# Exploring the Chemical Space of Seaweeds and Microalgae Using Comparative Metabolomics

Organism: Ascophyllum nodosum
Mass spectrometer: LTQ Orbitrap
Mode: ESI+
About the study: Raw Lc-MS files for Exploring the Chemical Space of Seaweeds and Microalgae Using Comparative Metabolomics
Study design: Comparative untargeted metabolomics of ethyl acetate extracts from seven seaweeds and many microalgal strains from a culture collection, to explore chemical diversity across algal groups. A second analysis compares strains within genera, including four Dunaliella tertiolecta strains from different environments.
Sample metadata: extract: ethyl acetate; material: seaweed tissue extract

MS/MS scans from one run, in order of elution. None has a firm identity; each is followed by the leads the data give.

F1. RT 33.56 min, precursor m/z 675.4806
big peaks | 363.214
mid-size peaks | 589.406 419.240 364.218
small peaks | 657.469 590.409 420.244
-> Ion C38H68NaO8+, likely [M+Na]+ of C38H68O8; structure open. (p = 0.87).
Peak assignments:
  363.214 = C19H32NaO5+
  419.240 = C22H36NaO6+
  589.406 = C33H58NaO7+
  657.469 = C38H66NaO7+

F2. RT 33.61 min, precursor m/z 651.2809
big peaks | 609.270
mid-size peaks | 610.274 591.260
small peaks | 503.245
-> Neutral losses: C2H2O to 609.270, C2H4O2 to 591.260.

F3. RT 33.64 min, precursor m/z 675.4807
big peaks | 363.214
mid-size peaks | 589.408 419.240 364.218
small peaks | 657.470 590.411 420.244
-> Best ion formula, uncertain: C38H68NaO8+. (p = 0.51).
Peak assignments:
  363.214 = C19H32NaO5+
  419.240 = C22H36NaO6+
  589.408 = C33H58NaO7+
  657.470 = C38H66NaO7+

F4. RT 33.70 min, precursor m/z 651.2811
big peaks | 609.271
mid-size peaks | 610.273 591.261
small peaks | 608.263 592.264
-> Neutral losses: C2H2O to 609.271, C2H4O2 to 591.261.

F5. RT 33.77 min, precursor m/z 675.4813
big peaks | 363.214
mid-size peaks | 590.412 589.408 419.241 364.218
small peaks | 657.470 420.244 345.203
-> Best ion formula, uncertain: C38H68NaO8+. (p = 0.51).
Peak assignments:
  345.203 = C19H30NaO4+
  363.214 = C19H32NaO5+
  419.241 = C22H36NaO6+
  589.408 = C33H58NaO7+
  657.470 = C38H66NaO7+

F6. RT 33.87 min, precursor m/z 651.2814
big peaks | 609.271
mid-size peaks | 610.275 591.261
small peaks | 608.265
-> Neutral losses: C2H2O to 609.271, C2H4O2 to 591.261.

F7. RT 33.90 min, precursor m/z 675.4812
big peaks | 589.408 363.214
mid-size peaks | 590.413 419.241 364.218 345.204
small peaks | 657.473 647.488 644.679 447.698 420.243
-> Best ion formula, uncertain: C38H68NaO8+. (p = 0.51).
Peak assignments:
  345.204 = C19H30NaO4+
  363.214 = C19H32NaO5+
  419.241 = C22H36NaO6+
  589.408 = C33H58NaO7+

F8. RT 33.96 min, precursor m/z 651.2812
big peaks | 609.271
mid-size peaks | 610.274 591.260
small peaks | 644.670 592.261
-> Neutral losses: C2H2O to 609.271, C2H4O2 to 591.260.

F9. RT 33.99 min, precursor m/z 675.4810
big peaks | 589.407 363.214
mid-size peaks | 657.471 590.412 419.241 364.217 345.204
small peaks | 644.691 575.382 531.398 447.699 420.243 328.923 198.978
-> Best ion formula, uncertain: C38H68NaO8+. (p = 0.51).
Peak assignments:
  345.204 = C19H30NaO4+
  363.214 = C19H32NaO5+
  419.241 = C22H36NaO6+
  589.407 = C33H58NaO7+
  657.471 = C38H66NaO7+

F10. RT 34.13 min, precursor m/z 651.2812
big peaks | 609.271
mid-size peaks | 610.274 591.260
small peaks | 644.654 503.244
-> Neutral losses: C2H2O to 609.271, C2H4O2 to 591.260. Ranked ion formulas (unconfirmed): C36H43O11+ (score 0.27, explains 50%).

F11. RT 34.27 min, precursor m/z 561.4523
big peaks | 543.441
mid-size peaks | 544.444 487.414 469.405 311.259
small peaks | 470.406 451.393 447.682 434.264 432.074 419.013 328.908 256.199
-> Neutral losses: H2O to 543.441. Ranked ion formulas (unconfirmed): C35H61O5+ (score 0.89, explains 35%). Top candidate: [M+H]+ of C35H60O5. Assuming C35H61O5+: assigned ions: 543.441 C35H59O4+, 487.414 C32H55O3+, 469.405 C32H53O2+, 451.393 C32H51O+.

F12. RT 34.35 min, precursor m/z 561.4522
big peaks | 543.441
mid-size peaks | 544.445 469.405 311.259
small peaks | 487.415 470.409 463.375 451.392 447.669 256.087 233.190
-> Best ion formula, uncertain: C35H61O5+.
Peak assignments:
  233.190 = C16H25O+
  451.392 = C32H51O+
  469.405 = C32H53O2+
  487.415 = C32H55O3+
  543.441 = C35H59O4+

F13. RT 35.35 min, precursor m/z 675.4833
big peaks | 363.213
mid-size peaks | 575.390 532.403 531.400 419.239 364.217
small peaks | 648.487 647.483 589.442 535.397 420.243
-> Ion C38H68NaO8+, likely [M+Na]+ of C38H68O8; structure open.

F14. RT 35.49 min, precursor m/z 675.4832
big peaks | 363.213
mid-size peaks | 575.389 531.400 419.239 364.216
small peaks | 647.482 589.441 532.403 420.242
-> Ion C38H68NaO8+, likely [M+Na]+ of C38H68O8; structure open.

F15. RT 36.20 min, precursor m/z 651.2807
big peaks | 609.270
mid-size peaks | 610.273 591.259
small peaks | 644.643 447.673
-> Neutral losses: C2H2O to 609.270, C2H4O2 to 591.259.

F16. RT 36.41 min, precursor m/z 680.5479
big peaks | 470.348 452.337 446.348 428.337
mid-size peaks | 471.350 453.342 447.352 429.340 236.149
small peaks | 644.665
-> Ranked ion formulas (unconfirmed): C40H74NO7+ (score 0.15, explains 52%).

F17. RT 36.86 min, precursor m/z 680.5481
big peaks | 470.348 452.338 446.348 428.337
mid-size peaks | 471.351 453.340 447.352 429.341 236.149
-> Ranked ion formulas (unconfirmed): C40H74NO7+ (score 0.20, explains 54%).

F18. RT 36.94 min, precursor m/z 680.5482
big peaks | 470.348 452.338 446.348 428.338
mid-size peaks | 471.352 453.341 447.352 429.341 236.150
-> Ranked ion formulas (unconfirmed): C40H74NO7+ (score 0.15, explains 57%).

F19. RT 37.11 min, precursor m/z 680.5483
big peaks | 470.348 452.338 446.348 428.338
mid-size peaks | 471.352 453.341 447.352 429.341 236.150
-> Ranked ion formulas (unconfirmed): C40H74NO7+ (score 0.22, explains 55%).

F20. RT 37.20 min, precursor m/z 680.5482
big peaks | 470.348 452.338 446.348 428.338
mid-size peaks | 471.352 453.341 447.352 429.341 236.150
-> Ranked ion formulas (unconfirmed): C40H74NO7+ (score 0.22, explains 55%).

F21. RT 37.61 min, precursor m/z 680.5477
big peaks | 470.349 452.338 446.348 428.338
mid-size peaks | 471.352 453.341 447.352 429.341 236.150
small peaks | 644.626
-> Ranked ion formulas (unconfirmed): C41H78NO2S2+ (score 0.56, explains 66%); C40H74NO7+ (score 0.13, explains 60%). Top candidate: [M+H]+ of C41H77NO2S2. Assuming C41H78NO2S2+: assigned ions: 470.349 C27H52NOS2+, 452.338 C27H50NS2+, 446.348 C25H52NOS2+, 428.338 C25H50NS2+, 236.150 C11H26NS2+.

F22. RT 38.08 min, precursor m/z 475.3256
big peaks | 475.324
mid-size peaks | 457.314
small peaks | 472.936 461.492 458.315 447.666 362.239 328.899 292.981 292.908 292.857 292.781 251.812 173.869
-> Composition C24H44N4NaO4+; not identified further. A better scan would help confirm this.

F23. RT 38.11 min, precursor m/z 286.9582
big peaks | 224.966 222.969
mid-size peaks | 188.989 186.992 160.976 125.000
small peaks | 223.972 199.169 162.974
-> Best ion formula, uncertain: C6H13Cl3O4P+. The selected precursor is its M+2 isotope peak.

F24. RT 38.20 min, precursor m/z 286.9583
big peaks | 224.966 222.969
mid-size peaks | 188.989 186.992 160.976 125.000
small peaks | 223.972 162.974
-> Composition C6H13Cl3O4P+; not identified further. The selected precursor is its M+2 isotope peak.

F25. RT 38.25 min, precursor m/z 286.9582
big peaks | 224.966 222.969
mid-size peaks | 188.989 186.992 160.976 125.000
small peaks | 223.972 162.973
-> Best ion formula, uncertain: C6H13Cl3O4P+. The selected precursor is its M+2 isotope peak.

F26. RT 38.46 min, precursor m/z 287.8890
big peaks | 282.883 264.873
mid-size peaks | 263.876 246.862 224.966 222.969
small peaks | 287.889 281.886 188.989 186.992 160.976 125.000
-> Likely inorganic or metal-containing ion. (p = 0.80)

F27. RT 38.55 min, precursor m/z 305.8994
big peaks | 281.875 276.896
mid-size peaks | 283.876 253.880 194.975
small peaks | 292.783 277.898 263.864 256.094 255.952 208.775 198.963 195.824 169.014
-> Likely inorganic or metal-containing ion. (p = 0.80)

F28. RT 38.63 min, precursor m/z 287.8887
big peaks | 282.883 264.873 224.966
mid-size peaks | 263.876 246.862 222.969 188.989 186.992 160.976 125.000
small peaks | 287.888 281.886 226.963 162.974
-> Likely inorganic or metal-containing ion. (p = 0.80)

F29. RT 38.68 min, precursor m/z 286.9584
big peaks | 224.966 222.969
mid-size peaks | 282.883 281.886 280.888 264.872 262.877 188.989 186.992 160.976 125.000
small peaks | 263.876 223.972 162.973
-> Best ion formula, uncertain: C6H13Cl3O4P+. The selected precursor is its M+2 isotope peak.
